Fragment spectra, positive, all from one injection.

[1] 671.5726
[671.574,824] C45H76NaO2+ precursor
[369.352,181] C27H45+
[303.230,999] C18H32NaO2+
[161.132,70] C12H17+
[147.117,51] C11H15+
-> A weak lead: CE 18:2, C45H76O2, [M+Na]+. Elutes at 1720 s.

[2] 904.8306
[887.808,118] C57H107O6+
[631.592,72]
[607.575,83]
[605.574,999]
[603.581,665]
[577.558,52]
-> Ion formula probably C57H110NO6+. This scan alone may not settle the call. Elutes at 1723 s.

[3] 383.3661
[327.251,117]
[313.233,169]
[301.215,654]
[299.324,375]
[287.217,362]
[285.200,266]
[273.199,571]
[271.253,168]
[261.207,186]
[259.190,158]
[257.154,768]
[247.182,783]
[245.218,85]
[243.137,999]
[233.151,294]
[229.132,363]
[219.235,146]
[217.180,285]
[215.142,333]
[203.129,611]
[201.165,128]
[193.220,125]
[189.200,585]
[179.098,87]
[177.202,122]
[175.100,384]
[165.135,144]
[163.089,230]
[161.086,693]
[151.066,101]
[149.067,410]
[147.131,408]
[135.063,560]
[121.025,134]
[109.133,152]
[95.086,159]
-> Ion formula C28H47+; adduct and structure open. This scan alone may not settle the call. Much of the strong signal is not assigned to this ion. Elutes at 1724 s.

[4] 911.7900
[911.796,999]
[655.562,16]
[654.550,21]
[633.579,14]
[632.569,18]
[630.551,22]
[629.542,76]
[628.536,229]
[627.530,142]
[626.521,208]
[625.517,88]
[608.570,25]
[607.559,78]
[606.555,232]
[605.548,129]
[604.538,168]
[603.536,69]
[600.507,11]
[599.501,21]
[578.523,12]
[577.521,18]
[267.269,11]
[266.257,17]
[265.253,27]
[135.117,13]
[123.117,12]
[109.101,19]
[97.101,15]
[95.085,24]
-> Ion formula probably C57H106NaO6+. Elutes at 1724 s.

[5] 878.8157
[861.764,107]
[605.540,929] C38H71NO4+•
[579.535,999] C37H71O4+
[577.538,974]
-> Ion formula C55H108NO6+; adduct and structure open. Class: Glycerolipids. This scan alone may not settle the call. Elutes at 1726 s.

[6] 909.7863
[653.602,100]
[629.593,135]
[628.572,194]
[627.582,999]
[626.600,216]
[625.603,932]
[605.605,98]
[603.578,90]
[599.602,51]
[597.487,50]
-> Ion formula C57H106NaO6+; adduct and structure open. This scan alone may not settle the call. Elutes at 1726 s.

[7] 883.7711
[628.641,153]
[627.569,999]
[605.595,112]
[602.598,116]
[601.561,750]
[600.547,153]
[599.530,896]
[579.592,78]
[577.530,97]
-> Ion formula C55H104NaO6+; adduct and structure open. This scan alone may not settle the call. Elutes at 1726 s.

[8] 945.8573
[945.854,999] C59H113N2O6+ precursor
[928.972,243]
[927.928,58]
[910.715,43]
[887.829,28]
[886.553,18]
[885.815,225] C57H107NO5+•
[860.949,40]
[674.630,65] C40H84NO6+
[672.704,106] C46H90NO+
[671.703,49]
[666.652,46]
[665.562,121]
[664.651,59] C47H84O+•
[663.583,164]
[650.753,21]
[648.615,192]
[647.749,64]
[646.699,373]
[645.720,170]
[644.692,32]
[643.465,23]
[639.721,21]
[635.463,21]
[624.604,57]
[623.588,136]
[604.504,181] C38H68O5+•
[603.560,49] C39H73NO3+•
[602.602,60]
[601.534,40]
[592.880,16]
[586.647,20]
[578.589,52] C38H76NO2+
[576.600,92]
[575.704,62]
[574.604,23]
-> Ion formula probably C59H113N2O6+. This ion alone may not settle the call. Elutes at 1726 s.

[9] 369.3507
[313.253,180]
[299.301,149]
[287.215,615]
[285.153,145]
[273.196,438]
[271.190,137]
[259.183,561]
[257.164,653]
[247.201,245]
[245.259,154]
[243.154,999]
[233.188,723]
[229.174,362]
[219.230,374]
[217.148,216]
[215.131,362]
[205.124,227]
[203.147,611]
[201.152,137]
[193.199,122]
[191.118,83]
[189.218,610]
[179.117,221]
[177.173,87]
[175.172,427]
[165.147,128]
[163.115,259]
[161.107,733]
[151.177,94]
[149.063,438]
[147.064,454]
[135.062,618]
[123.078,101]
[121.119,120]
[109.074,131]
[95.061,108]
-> Ion formula probably C27H45+. This scan alone may not settle the call. Much of the strong signal is not assigned to this ion. Elutes at 1728 s.

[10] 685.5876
[685.590,999] C46H78NaO2+ precursor
[383.367,97] C28H47+
[369.351,36] C27H45+
[317.245,207] C19H34NaO2+
[303.229,799] C18H32NaO2+
[161.132,40] C12H17+
[147.117,43] C11H15+
-> [M+Na]+ of C46H78O2; a weak lead is SE 28:1/18:2, CCCCCC=CCC=CCCCCCCCC(=O)OC1CCC2(C)C(=CCC3C2CCC2(C)C(C(C)CCC(C)C(C)C)CCC32)C1 or something close to it. Class: Steroids and steroid derivatives. Elutes at 1728 s.
Chance of each structure for C46H78O2 [M+Na]+: SE 28:1/18:2, CCCCCC=CCC=CCCCCCCCC(=O)OC1CCC2(C)C(=CCC3C2CCC2(C)C(C(C)CCC(C)C(C)C)CCC32)C1: 0.53 | CCCCCC=CCC=CCCCCCCCC(=O)OC1CCC2(C)C(=CCC3(C)C2CCC2(C)C(C(C)CCCC(C)C)CCC23)C1: 0.08 | CCCCCC=CCC=CCCCCCCCC(=O)OC1CCC2(C)C(=CCC3C2CCC2(C)C(C(C)CCCCC(C)C)CCC32)C1: 0.06 | none of these: 0.33

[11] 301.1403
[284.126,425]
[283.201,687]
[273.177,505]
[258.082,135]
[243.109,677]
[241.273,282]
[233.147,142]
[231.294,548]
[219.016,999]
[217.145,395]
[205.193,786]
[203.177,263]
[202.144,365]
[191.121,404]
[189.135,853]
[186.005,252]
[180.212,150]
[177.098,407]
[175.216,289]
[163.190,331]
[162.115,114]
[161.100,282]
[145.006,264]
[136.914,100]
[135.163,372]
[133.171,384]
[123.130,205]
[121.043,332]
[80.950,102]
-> Ion formula probably C16H22NaO4+. This scan alone may not settle the call. Elutes at 1730 s.

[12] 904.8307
[904.819,205]
[887.854,122]
[633.617,97] C42H81O3+
[631.602,181] C42H79O3+
[623.528,85]
[607.595,198]
[605.588,999] C40H77O3+
[604.698,58]
[603.559,655] C39H73NO3+•
[577.563,200]
[575.608,49]
-> Ion formula probably C57H110NO6+. Elutes at 1734 s.

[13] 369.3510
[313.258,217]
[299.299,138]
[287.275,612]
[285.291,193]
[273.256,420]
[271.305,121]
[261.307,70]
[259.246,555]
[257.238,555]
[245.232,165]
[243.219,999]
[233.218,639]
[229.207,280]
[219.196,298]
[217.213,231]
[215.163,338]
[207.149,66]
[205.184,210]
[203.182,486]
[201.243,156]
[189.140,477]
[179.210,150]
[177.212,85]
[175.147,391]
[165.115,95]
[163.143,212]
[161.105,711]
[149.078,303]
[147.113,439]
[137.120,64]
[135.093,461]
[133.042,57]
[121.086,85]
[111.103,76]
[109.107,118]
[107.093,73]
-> Ion formula probably C27H45+. Much of the strong signal is not assigned to this ion. Elutes at 1737 s.

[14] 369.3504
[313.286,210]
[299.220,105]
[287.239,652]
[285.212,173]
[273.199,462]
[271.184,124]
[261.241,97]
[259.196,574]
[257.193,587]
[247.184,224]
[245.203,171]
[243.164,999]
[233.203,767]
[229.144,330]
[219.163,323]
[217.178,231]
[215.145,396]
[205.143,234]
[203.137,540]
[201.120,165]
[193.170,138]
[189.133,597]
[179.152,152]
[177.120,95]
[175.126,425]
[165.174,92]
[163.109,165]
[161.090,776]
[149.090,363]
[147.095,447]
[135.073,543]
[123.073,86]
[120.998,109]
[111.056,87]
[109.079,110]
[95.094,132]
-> Ion formula C27H45+; adduct and structure open. This scan alone may not settle the call. Much of the strong signal is not assigned to this ion. Elutes at 1746 s.

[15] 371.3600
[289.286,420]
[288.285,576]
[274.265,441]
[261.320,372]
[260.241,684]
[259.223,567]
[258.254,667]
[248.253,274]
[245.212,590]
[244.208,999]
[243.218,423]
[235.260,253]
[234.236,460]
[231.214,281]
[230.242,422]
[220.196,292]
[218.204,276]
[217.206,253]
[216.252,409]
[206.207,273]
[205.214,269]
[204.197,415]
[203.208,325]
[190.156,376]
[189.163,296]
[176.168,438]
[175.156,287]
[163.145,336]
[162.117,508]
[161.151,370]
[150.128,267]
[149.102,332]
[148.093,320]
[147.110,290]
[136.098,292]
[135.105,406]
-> Fragments with one fitting formula: 163.145 C7H19N2O2+, 150.128 C10H16N+. Elutes at 1746 s.

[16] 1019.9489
[1019.951,999] C72H123O2+ precursor
[757.690,44]
[743.672,58] C52H87O2+
[737.696,113] C54H89+
[731.674,53]
[697.665,73] C51H85+
[689.622,76] C48H81O2+
[651.599,49]
[649.588,42]
[369.351,381] C27H45+
[363.322,49]
[301.289,46] C22H37+
[287.274,57]
[259.242,57] C19H31+
[247.243,46] C18H31+
[243.209,56]
[219.211,40] C16H27+
[217.194,47] C16H25+
[215.179,52] C16H23+
[203.179,51] C15H23+
[201.165,40]
[189.164,67] C14H21+
[175.148,98] C13H19+
[163.148,65] C12H19+
[161.133,151] C12H17+
[149.132,106] C11H17+
[147.117,174] C11H15+
[135.117,153] C10H15+
[123.117,89] C9H15+
[121.101,60] C9H13+
[119.085,44] C9H11+
[111.117,46] C8H15+
[109.101,116] C8H13+
[107.085,59] C8H11+
[97.101,42] C7H13+
[95.085,118] C7H11+
-> Ion C72H123O2+, likely [M+H]+ of C72H122O2; structure open. This scan alone may not settle the call. Elutes at 1748 s.
Chance of each structure for C72H122O2 [M+H]+: CC(C)CCCC(C)C1CCC2C3CC=C4CC(CCCCCCCCC=CCCCCCCCC(=O)OC5CCC6(C)C(=CCC7C6CCC6(C)C(C(C)CCCC(C)C)CCC76)C5)CCC4(C)C3CCC12C: 0.25 | none of these: 0.75

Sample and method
Organism: Homo sapiens
MS platform: LTQ Velos ETD
Study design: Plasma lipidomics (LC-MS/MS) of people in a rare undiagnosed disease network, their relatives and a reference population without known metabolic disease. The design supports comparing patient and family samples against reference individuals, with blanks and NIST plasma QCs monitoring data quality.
Material: blood plasma
Clinical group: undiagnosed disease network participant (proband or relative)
Method: LC-MS/MS lipidomics positive mode
Data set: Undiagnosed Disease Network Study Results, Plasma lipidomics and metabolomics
